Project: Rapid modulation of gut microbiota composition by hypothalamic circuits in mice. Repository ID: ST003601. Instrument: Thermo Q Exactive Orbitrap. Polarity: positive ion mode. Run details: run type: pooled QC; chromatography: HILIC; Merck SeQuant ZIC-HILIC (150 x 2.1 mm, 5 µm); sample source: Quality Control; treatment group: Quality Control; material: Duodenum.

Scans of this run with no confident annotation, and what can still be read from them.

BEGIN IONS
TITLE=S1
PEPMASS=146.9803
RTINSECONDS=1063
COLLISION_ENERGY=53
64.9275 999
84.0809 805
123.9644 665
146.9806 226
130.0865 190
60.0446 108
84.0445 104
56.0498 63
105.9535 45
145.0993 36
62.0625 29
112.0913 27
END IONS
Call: Reads as inorganic or metal-containing ion.

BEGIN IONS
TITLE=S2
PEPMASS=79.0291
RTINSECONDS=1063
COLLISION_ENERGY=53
52.0186 999 C3H2N+ (loss of HCN)
79.0289 86 C4H3N2+ precursor
71.0165 63
55.1896 61
52.3493 49
END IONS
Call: Likely formula C4H2N2 ([M+H]+, ion C4H3N2+).

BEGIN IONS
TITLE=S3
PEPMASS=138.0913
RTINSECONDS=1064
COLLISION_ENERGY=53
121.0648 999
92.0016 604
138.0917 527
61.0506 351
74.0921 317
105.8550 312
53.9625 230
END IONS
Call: The ion is C8H12NO+.

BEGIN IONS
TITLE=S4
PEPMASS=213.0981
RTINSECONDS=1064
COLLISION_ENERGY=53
110.0715 999 C5H8N3+
93.0449 277 C5H5N2+
83.0604 268 C4H7N2+
213.0993 172 C8H13N4O3+ precursor
92.0040 100
56.0498 91 C3H6N+
210.2066 66
END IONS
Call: Likely Histidylglycine, NC(Cc1c[nH]cn1)C(=O)NCC(=O)O or a close isomer (C8H12N4O3, [M+H]+). Class: Carboxylic acids and derivatives.
Possible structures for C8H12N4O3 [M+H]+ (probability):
Histidylglycine, NC(Cc1c[nH]cn1)C(=O)NCC(=O)O 0.70
none of these 0.30

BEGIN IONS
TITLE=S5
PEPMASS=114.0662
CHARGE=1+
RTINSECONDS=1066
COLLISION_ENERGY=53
114.0664 999 C4H8N3O+ precursor
86.0714 66 C3H8N3+ (loss of CO)
104.0820 36
72.0444 15 C3H6NO+ (loss of CH2N2)
END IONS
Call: Likely Creatinine, CN1CC(=O)NC1=N (C4H7N3O, [M+H]+).
Possible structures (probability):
Creatinine, CN1CC(=O)NC1=N as [M+H]+ 0.71
Creatine, CN(CC(=O)O)C(=N)N as [M+H-H2O]+ 0.05
none of these 0.24

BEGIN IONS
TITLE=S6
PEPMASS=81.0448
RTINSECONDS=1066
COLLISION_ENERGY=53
54.0343 999 C3H4N+ (loss of HCN)
81.0448 573 C4H5N2+ precursor
53.9979 380
70.6442 17
63.5755 17
52.6734 16
END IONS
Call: The ion is C4H5N2+. Possibly formed in the source.

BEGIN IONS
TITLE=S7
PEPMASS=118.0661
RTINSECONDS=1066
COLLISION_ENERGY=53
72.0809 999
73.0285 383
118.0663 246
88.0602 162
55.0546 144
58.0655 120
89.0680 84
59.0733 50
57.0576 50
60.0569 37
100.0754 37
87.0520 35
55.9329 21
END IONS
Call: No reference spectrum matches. No confident formula. The spectrum may be mixed.

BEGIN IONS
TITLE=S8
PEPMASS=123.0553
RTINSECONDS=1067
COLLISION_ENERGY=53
123.0554 999 C6H7N2O+ precursor
80.0495 406 C5H6N+ (loss of HNCO)
96.0445 134 C5H6NO+ (loss of HCN)
95.0605 109 C5H7N2+ (loss of CO)
92.0004 48
78.0338 44 C5H4N+ (loss of CH3NO)
119.0062 42
END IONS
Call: Likely Nicotinamide, NC(=O)c1cccnc1 (C6H6N2O, [M+H]+).
Possible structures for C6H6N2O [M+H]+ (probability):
Nicotinamide, NC(=O)c1cccnc1 0.88
Isonicotinamide, NC(=O)c1ccncc1 0.04
none of these 0.08

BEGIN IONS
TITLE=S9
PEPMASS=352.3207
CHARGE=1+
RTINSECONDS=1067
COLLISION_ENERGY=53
352.3215 999 C22H42NO2+ precursor
72.0809 937 C4H10N+
67.0544 277 C5H7+
81.0698 174 C6H9+
90.0915 146 C4H12NO+
69.0700 103 C5H9+
55.0546 89 C4H7+
70.0654 83 C4H8N+
95.0855 70 C7H11+
193.1400 65
76.0489 62
END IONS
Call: Tentatively 2-(dimethylamino)ethyl (9Z,12Z)-octadeca-9,12-dienoate, CCCCCC=CCC=CCCCCCCCC(=O)OCCN(C)C or a related isomer (C22H41NO2, [M+H]+). Class: Fatty Acyls.
Possible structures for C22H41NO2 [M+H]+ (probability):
2-(dimethylamino)ethyl (9Z,12Z)-octadeca-9,12-dienoate, CCCCCC=CCC=CCCCCCCCC(=O)OCCN(C)C 0.55
N-(1-hydroxybutan-2-yl)octadeca-9,12-dienamide, CCCCCC=CCC=CCCCCCCCC(=O)NC(CC)CO 0.05
none of these 0.40

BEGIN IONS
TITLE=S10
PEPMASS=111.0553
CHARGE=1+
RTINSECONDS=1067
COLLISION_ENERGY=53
111.0555 999 C5H7N2O+ precursor
82.0526 543
83.0604 409 C4H7N2+ (loss of CO)
81.0448 91 C4H5N2+ (loss of CH2O)
63.0176 39
77.0399 38
70.0651 35
56.0500 33 C3H6N+ (loss of C2HNO)
55.0545 32 C4H7+ (loss of CN2O)
59.0115 26
END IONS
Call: Likely Imidazole-4-acetaldehyde, O=CCc1c[nH]cn1 (C5H6N2O, [M+H]+). Class: Azoles.
Possible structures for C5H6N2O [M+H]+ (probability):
Imidazole-4-acetaldehyde, O=CCc1c[nH]cn1 0.82
none of these 0.18

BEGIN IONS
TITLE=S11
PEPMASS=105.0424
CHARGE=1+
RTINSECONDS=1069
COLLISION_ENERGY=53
64.0160 999 C2H3NNa+ (loss of C2H3N)
59.0687 153
97.6943 83
55.4230 73
63.3596 70
58.3295 58
END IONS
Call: Ion formula probably C4H6N2Na+.

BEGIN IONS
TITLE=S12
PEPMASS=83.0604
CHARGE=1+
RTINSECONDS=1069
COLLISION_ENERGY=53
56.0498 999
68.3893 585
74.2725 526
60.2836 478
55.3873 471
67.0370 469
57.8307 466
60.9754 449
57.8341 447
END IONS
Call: The ion is C4H7N2+. Possibly formed in the source. Some main peaks are unassigned, so the spectrum may be mixed.

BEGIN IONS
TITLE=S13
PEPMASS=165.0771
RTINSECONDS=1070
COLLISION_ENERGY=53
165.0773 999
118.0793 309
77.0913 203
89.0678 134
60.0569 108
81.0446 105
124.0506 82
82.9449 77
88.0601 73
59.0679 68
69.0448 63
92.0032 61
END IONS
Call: The ion is C7H9N4O+. This scan alone may not settle the call.

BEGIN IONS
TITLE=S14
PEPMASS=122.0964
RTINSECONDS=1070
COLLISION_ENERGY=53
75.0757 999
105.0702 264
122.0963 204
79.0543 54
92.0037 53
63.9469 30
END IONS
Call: The ion is C8H12N+. Some main peaks are unassigned, so the spectrum may be mixed. The spectrum may be mixed.

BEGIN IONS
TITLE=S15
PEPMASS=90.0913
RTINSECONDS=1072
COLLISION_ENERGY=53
72.0809 999 C4H10N+ (loss of H2O)
90.0913 579 C4H12NO+ precursor
70.0653 107
57.0576 28
56.0499 25
END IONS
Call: Likely Dimethylethanolamine, CN(C)CCO (C4H11NO, [M+H]+). Class: Organonitrogen compounds.
Possible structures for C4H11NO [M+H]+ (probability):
Dimethylethanolamine, CN(C)CCO 0.77
none of these 0.23
